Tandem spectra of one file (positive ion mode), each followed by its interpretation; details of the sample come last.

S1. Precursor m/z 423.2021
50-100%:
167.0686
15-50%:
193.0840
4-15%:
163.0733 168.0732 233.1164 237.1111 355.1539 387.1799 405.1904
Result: Tentatively 5,5'-Dimethoxysecoisolariciresinol, COc1cc(CC(CO)C(CO)Cc2cc(OC)c(O)c(OC)c2)cc(OC)c1O (C22H30O8, [M+H]+). Class: Dibenzylbutane lignans. Eluted at 162 s.
Candidates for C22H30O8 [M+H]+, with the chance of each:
  0.58 5,5'-Dimethoxysecoisolariciresinol, COc1cc(CC(CO)C(CO)Cc2cc(OC)c(O)c(OC)c2)cc(OC)c1O
  0.42 other
Peaks:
  405.1904 C22H29O7+ (loss of H2O)
  387.1799 C22H27O6+ (loss of 2 H2O)
  355.1539 C21H23O5+ (loss of CH8O3)
  237.1111 C13H17O4+
  233.1164 C14H17O3+
  193.0840 C11H13O3+
  167.0686 C9H11O3+
  163.0733 C10H11O2+

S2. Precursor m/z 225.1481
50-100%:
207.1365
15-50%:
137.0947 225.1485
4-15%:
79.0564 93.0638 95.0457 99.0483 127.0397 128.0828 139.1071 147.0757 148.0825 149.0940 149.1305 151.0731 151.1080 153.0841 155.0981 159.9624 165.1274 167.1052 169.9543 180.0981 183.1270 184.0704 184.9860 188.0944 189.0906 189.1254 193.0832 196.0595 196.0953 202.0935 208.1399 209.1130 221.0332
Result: C13H21O3+; most likely C13H20O3 as [M+H]+. No structure assigned. Eluted at 170 s.
Candidates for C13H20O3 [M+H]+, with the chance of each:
  0.10 Annuionone A, CC(=O)CCC1C2(C)COC1(C)CC(=O)C2
  0.03 2-acetyl-3-hydroxy-5-pentylcyclohex-2-en-1-one, CCCCCC1CC(=O)C(C(C)=O)=C(O)C1
  0.87 other
Peaks:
  225.1485 C13H21O3+ (precursor)
  207.1365 C13H19O2+ (loss of H2O)
  189.1254 C13H17O+ (loss of 2 H2O)
  167.1052 C10H15O2+ (loss of C3H6O)
  165.1274 C11H17O+ (loss of C2H4O2)
  151.0731 C9H11O2+ (loss of C4H10O)
  149.1305 C11H17+ (loss of C2H4O3)
  149.0940 C10H13O+ (loss of C3H8O2)
  137.0947 C9H13O+ (loss of C4H8O2)
  127.0397 C6H7O3+ (loss of C7H14)

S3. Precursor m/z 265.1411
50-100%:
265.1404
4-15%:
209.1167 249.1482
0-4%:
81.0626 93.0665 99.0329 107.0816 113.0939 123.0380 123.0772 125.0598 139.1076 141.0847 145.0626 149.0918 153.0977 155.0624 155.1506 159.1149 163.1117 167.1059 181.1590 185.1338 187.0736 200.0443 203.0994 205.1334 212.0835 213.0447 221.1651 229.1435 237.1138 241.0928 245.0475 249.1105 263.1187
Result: Composition C15H21O4+; not identified further. This scan alone may not settle the call. Eluted at 171 s.

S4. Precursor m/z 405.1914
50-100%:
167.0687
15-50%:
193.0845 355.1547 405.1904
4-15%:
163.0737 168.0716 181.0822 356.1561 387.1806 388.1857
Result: C22H29O7+; most likely C22H28O7 as [M+H]+. No structure assigned. Eluted at 161 s.
Candidates, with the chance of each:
  0.08 5,5'-Dimethoxysecoisolariciresinol, COc1cc(CC(CO)C(CO)Cc2cc(OC)c(O)c(OC)c2)cc(OC)c1O as [M+H-H2O]+
  0.07 COc1cc(CC2COCC2Cc2cc(OC)c(O)c(OC)c2)cc(OC)c1O as [M+H]+ (in silico)
  0.04 COc1cc(CCC(=O)CC(O)CCc2cc(OC)c(O)c(OC)c2)ccc1O as [M+H]+
  0.04 COc1cc(CCC2CC(O)CC(c3cc(OC)c(O)c(OC)c3)O2)ccc1O as [M+H]+
  0.77 other
Peaks:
  405.1904 C22H29O7+ (precursor)
  387.1806 C22H27O6+ (loss of H2O)
  355.1547 C21H23O5+ (loss of CH6O2)
  193.0845 C11H13O3+
  167.0687 C9H11O3+
  163.0737 C10H11O2+

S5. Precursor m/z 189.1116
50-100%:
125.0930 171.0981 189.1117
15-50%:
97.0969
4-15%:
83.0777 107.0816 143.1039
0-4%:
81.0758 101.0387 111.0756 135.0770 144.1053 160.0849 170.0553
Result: Composition C9H17O4+; not identified further. This scan alone may not settle the call. Eluted at 168 s.

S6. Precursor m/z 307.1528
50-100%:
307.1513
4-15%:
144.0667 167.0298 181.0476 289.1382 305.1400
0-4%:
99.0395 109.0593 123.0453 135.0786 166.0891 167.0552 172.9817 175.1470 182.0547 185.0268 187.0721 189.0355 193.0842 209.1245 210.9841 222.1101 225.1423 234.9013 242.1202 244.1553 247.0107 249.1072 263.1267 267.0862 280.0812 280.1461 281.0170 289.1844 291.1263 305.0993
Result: Tentative composition C17H23O5+. This scan alone may not settle the call. Eluted at 159 s.

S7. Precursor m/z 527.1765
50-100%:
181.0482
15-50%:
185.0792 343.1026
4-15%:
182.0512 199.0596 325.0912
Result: Tentatively COc1cc(C(=O)OCC2OC(Oc3cc(OC)c(OC)c(OC)c3)C(O)C(O)C2O)cc(OC)c1O or a related isomer (C24H30O13, [M+H]+). Class: Tannins. Eluted at 172 s.
Candidates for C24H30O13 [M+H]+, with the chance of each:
  0.12 COc1cc(C(=O)OCC2OC(Oc3cc(OC)c(OC)c(OC)c3)C(O)C(O)C2O)cc(OC)c1O
  0.04 COc1cc(OC)c(OC2OC(COC(=O)c3cc(OC)c(O)c(OC)c3)C(O)C(O)C2O)c(OC)c1 (in silico)
  0.84 other
Peaks:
  343.1026 C15H19O9+
  325.0912 C15H17O8+
  199.0596 C9H11O5+
  185.0792 C9H13O4+
  181.0482 C9H9O4+

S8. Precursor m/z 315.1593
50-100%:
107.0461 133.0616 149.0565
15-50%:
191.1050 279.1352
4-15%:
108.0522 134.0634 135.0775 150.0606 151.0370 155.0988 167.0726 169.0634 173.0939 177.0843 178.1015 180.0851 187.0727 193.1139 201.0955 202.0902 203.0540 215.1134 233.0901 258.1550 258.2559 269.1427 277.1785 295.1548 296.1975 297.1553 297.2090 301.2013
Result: C19H23O4+; most likely C19H22O4 as [M+H]+. No structure assigned. Some main peaks are unassigned, so the spectrum may be mixed. Eluted at 170 s.

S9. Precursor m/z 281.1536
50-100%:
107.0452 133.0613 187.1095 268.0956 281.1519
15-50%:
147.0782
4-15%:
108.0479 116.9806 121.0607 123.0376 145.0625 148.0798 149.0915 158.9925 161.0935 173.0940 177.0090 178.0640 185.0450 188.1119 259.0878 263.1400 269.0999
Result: Tentative composition C19H21O2+. Another ion of the same compound would help confirm this. Some main peaks are unassigned, so the spectrum may be mixed. Eluted at 167 s.

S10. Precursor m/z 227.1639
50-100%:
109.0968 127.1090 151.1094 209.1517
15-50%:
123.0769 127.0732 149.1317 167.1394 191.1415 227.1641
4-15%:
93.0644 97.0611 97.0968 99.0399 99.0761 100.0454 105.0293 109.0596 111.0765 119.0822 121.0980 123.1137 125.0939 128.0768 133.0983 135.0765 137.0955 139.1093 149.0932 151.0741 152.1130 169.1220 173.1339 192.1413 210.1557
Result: C13H23O3+; most likely C13H22O3 as [M+H]+. No structure assigned. This scan alone may not settle the call. Eluted at 163 s.
Peaks:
  227.1641 C13H23O3+ (precursor)
  209.1517 C13H21O2+ (loss of H2O)
  191.1415 C13H19O+ (loss of 2 H2O)
  169.1220 C10H17O2+ (loss of C3H6O)
  151.1094 C10H15O+ (loss of C3H8O2)
  149.1317 C11H17+ (loss of C2H6O3)
  137.0955 C9H13O+ (loss of C4H10O2)
  127.0732 C7H11O2+
  125.0939 C8H13O+

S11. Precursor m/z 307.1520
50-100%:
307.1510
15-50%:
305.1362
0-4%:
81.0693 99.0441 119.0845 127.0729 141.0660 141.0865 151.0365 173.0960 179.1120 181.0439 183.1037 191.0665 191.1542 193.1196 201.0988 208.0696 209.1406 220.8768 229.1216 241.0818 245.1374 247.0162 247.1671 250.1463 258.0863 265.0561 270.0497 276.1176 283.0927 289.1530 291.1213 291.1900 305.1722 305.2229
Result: Tentative composition C15H24NaO5+. This scan alone may not settle the call. Eluted at 171 s.

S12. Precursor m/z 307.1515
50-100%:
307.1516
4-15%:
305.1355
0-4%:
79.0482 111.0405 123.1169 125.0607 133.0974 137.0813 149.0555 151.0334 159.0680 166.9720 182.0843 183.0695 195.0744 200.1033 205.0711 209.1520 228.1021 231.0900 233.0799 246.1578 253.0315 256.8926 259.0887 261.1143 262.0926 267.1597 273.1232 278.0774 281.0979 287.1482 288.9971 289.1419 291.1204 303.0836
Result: Tentative composition C15H24NaO5+. This scan alone may not settle the call. Eluted at 170 s.

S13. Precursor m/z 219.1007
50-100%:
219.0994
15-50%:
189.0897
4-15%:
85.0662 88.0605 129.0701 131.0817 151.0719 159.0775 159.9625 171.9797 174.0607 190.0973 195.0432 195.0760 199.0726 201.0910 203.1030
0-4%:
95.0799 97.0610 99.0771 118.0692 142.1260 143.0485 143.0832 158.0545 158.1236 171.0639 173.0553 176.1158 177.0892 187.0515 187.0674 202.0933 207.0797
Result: Tentative composition C13H15O3+. Eluted at 160 s.

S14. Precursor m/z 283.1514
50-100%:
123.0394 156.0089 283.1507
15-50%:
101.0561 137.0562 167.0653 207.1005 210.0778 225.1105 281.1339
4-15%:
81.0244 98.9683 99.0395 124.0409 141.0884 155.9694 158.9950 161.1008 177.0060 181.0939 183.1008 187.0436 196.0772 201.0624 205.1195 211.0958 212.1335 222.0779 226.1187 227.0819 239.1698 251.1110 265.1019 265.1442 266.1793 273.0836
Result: Tentative composition C15H23O5+. This scan alone may not settle the call. Some main peaks are unassigned, so the spectrum may be mixed. Eluted at 160 s.

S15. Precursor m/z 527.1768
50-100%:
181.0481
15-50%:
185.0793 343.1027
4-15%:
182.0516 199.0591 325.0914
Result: Tentatively COc1cc(C(=O)OCC2OC(Oc3cc(OC)c(OC)c(OC)c3)C(O)C(O)C2O)cc(OC)c1O or a related isomer (C24H30O13, [M+H]+). Class: Tannins. Eluted at 171 s.
Candidates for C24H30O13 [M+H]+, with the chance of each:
  0.12 COc1cc(C(=O)OCC2OC(Oc3cc(OC)c(OC)c(OC)c3)C(O)C(O)C2O)cc(OC)c1O
  0.04 COc1cc(OC)c(OC2OC(COC(=O)c3cc(OC)c(O)c(OC)c3)C(O)C(O)C2O)c(OC)c1 (in silico)
  0.84 other
Peaks:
  343.1027 C15H19O9+
  325.0914 C15H17O8+
  199.0591 C9H11O5+
  185.0793 C9H13O4+
  181.0481 C9H9O4+

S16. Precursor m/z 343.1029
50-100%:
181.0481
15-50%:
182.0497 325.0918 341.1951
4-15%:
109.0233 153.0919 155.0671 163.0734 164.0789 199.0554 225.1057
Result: Composition C15H19O9+; not identified further. This scan alone may not settle the call. Eluted at 159 s.
Candidates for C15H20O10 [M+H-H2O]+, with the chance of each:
  0.27 COc1cc(C(=O)OCC2OC(O)C(O)C(O)C2O)cc(OC)c1O
  0.06 Benzoic acid + 1O, 2MeO, O-Hex, COc1cc(C(=O)OC2OC(CO)C(O)C(O)C2O)cc(OC)c1O
  0.67 other
Peaks:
  325.0918 C15H17O8+ (loss of H2O)
  181.0481 C9H9O4+
  163.0734 C10H11O2+
  153.0919 C9H13O2+

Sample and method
Organism: Homo sapiens
Instrument: maXis
Study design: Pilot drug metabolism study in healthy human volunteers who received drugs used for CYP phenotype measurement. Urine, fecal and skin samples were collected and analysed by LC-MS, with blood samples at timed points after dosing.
Clinical group: healthy
Material: skin
Dataset: DrugMetabolism
Tags: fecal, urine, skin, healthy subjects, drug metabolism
